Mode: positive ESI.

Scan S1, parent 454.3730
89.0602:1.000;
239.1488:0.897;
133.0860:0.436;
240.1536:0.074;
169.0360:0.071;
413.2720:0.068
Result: Likely formula C23H48O7 ([M+NH4]+, ion C23H52NO7+). tR 11.5 min.
Peak formulas, by exact mass: 239.1488 = C10H23O6+; 169.0360 = C4H9O7+; 133.0860 = C6H13O3+; 89.0602 = C4H9O2+

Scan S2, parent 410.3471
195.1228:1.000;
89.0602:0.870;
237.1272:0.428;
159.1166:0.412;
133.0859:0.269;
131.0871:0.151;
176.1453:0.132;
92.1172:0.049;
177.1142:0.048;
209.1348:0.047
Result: Likely formula C21H44O6 ([M+NH4]+, ion C21H48NO6+). tR 11.4 min.
Peak formulas, by exact mass: 195.1228 = C8H19O5+; 176.1453 = C12H18N+; 159.1166 = C12H15+; 131.0871 = C10H11+

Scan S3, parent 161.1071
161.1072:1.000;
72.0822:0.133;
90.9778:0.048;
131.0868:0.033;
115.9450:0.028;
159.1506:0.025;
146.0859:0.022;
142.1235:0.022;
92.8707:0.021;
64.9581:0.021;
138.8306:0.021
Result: Composition C10H13N2+; not identified further. A better scan would help confirm this. tR 11.5 min.

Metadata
Species named by the depositors: Law enforcement seizures, Powder
Preparation in this study: Powders dissolved in methanol (1 mg/mL), diluted 1000-fold (about 1 mg/L). LC-HRMS in positive mode on Q Exactive (data-dependent acquisition) and Xevo G2-S QTOF (data-independent acquisition).
Material: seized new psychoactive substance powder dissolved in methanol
Extract: methanol
Study: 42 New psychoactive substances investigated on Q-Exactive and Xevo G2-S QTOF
